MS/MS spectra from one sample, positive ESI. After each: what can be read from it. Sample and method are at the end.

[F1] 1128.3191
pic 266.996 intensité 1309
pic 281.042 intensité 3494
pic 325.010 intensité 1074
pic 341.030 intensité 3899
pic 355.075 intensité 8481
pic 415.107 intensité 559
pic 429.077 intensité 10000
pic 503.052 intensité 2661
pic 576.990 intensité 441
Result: Reads as siloxane background ion. A better scan would help confirm this. tR 1538 s.

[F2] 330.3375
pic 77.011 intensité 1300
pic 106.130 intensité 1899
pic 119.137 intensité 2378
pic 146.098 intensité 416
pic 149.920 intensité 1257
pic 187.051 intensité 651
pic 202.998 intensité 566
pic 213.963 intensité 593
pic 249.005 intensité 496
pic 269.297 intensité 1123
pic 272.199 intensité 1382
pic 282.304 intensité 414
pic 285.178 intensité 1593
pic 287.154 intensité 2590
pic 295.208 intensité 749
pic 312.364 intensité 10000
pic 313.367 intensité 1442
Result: Ion formula probably C20H44NO2+. Much of the strong signal is not assigned to this ion. tR 1601 s.

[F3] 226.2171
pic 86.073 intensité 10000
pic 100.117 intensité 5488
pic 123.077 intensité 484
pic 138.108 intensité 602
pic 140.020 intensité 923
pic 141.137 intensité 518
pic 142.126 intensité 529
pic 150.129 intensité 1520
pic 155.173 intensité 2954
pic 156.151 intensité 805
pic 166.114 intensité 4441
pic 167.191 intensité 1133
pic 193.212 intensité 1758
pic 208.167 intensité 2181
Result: Ion formula probably C14H28NO+. A better scan would help confirm this. Much of the strong signal is not assigned to this ion. tR 1617 s.

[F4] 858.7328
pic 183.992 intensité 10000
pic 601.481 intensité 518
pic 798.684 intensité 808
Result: Ion formula probably C50H101NO7P+. A better scan would help confirm this. tR 1549 s.
Fragment ions: 183.992 C7H5O4P+•

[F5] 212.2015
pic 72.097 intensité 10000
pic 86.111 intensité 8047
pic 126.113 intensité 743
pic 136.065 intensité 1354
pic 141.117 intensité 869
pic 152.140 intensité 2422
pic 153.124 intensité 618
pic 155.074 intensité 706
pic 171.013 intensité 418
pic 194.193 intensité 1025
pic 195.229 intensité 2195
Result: Ion formula probably C13H26NO+. A better scan would help confirm this. Much of the strong signal is not assigned to this ion. tR 1602 s.

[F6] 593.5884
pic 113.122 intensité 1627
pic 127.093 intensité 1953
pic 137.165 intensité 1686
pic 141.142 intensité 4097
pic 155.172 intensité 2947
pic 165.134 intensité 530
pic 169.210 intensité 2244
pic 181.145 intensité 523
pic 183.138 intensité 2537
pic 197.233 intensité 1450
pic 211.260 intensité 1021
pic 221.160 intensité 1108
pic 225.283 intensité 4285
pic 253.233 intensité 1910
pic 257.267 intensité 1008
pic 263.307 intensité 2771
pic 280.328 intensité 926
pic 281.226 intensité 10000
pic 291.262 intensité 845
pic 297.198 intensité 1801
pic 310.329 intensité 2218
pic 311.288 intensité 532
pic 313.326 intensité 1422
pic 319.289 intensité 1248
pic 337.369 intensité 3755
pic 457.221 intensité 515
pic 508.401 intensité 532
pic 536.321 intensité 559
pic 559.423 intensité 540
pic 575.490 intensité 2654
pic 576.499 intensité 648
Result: Ion formula probably C39H77O3+. This ion alone may not settle the call. Much of the strong signal is not assigned to this ion. tR 1564 s.

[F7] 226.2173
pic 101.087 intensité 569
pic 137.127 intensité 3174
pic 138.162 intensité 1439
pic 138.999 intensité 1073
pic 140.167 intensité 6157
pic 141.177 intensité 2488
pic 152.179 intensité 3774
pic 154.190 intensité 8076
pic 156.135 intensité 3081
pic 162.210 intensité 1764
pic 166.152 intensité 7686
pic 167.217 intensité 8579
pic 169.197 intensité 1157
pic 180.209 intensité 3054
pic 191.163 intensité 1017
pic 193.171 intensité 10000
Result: Ion formula probably C14H28NO+. A better scan would help confirm this. Much of the strong signal is not assigned to this ion. tR 1570 s.

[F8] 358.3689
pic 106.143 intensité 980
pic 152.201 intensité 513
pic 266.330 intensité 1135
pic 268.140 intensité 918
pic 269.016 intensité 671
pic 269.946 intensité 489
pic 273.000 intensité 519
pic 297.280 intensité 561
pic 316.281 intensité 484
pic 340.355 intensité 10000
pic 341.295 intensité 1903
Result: Ion formula probably C22H48NO2+. tR 1584 s.

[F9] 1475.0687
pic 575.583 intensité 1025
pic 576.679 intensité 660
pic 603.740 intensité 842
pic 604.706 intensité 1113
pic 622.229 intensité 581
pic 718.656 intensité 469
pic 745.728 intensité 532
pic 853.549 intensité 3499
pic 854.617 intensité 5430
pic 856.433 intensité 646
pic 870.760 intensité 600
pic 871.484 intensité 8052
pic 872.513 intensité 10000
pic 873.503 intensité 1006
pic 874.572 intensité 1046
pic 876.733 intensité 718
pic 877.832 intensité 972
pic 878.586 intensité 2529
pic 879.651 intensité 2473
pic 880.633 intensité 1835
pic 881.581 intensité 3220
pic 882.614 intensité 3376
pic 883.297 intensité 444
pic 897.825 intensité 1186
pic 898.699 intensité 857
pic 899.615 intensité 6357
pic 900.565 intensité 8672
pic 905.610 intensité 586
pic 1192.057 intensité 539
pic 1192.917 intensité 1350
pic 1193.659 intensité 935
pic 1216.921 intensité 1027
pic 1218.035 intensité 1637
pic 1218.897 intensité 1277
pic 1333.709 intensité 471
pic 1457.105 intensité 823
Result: Ion formula probably C81H154NO17P2+. A better scan would help confirm this. Much of the strong signal is not assigned to this ion. tR 1556 s.

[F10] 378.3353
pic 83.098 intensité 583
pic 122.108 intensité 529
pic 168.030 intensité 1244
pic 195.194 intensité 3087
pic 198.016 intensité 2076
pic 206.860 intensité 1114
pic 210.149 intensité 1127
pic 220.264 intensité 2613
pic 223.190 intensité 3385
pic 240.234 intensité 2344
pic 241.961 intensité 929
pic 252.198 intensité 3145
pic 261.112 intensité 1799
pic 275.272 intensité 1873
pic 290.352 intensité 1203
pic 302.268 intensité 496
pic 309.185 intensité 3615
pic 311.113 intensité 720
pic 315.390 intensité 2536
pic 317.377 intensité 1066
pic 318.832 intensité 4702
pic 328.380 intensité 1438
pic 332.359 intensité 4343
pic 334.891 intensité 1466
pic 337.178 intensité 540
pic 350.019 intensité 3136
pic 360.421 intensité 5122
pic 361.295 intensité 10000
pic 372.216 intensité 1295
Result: Ion formula probably C22H45NNaO2+. This ion alone may not settle the call. tR 1589 s.

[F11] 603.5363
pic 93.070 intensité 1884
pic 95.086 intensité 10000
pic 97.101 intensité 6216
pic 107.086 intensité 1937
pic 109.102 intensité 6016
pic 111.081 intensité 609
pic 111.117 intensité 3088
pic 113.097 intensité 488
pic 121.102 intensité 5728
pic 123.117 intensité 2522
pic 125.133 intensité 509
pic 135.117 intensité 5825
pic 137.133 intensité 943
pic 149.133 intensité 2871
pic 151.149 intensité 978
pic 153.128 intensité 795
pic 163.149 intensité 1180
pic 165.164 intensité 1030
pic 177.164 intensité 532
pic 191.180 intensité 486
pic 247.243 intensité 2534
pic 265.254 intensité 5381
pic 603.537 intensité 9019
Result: C39H71O4+; most likely C39H72O5 as [M+H-H2O]+. No structure assigned. tR 1557 s.
Fragment ions: 603.537 C39H71O4+ precursor; 265.254 C18H33O+; 247.243 C18H31+; 191.180 C14H23+; 177.164 C13H21+; 165.164 C12H21+; 163.149 C12H19+; 153.128 C10H17O+; 151.149 C11H19+; 149.133 C11H17+; 137.133 C10H17+; 135.117 C10H15+; 125.133 C9H17+; 123.117 C9H15+; 121.102 C9H13+; 113.097 C7H13O+; 111.117 C8H15+; 111.081 C7H11O+; 109.102 C8H13+; 107.086 C8H11+; 97.101 C7H13+; 95.086 C7H11+; 93.070 C7H9+

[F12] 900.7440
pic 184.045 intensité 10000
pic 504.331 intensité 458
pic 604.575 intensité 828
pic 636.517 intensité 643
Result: Ion formula probably C52H103NO8P+. A better scan would help confirm this. tR 1564 s.

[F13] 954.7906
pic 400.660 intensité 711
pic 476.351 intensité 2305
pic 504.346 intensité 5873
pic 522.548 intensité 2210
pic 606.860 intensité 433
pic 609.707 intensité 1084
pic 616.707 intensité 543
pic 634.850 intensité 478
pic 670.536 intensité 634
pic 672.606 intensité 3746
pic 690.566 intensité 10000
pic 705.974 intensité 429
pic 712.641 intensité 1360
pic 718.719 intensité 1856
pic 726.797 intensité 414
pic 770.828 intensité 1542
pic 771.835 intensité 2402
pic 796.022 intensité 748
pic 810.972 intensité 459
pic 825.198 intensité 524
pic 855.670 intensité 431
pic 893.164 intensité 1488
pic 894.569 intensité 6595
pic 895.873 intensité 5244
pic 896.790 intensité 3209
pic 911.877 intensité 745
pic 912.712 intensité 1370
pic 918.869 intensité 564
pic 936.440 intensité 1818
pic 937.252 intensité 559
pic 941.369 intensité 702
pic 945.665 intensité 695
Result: Ion formula probably C56H109NO8P+. This ion alone may not settle the call. tR 1591 s.

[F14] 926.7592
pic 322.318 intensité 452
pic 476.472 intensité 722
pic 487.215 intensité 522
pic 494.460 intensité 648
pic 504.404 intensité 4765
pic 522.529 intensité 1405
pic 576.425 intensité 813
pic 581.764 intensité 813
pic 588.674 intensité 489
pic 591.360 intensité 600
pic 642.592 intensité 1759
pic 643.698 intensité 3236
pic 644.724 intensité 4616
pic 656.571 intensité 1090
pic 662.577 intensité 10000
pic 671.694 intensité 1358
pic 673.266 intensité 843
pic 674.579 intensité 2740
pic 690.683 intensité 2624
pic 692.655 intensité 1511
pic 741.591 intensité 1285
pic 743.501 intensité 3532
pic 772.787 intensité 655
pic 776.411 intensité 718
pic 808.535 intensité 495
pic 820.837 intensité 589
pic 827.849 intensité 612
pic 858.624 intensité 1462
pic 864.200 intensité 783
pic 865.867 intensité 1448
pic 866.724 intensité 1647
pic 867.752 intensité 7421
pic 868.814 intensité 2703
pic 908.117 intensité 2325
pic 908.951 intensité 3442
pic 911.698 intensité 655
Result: Ion formula probably C54H105NO8P+. This ion alone may not settle the call. tR 1552 s.

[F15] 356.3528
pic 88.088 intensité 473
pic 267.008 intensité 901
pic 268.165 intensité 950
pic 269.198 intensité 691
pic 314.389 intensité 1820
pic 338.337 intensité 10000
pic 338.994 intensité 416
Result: Ion formula probably C22H46NO2+. tR 1550 s.

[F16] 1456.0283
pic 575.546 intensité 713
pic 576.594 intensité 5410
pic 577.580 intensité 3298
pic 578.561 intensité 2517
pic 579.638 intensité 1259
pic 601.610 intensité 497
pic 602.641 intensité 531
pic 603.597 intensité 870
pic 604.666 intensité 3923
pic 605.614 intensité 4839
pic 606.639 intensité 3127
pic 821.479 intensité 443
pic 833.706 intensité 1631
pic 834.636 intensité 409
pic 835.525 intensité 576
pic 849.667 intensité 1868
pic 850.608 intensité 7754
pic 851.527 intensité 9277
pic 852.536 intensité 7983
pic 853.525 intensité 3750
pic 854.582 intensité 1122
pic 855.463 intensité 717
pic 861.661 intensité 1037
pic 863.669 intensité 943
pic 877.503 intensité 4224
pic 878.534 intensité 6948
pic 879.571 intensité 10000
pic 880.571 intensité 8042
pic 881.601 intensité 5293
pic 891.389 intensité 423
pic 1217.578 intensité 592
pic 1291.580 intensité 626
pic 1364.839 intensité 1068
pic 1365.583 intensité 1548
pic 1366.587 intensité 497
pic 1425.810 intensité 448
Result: Ion formula probably C81H149O17P2+. This ion alone may not settle the call. Much of the strong signal is not assigned to this ion. tR 1536 s.

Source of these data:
Organism or sample type: Homo sapiens
MS platform: LTQ Orbitrap Velos
Strain: HEK293T
Material: cells
Treatment: GFP plasmid
Time: 48 h
Project: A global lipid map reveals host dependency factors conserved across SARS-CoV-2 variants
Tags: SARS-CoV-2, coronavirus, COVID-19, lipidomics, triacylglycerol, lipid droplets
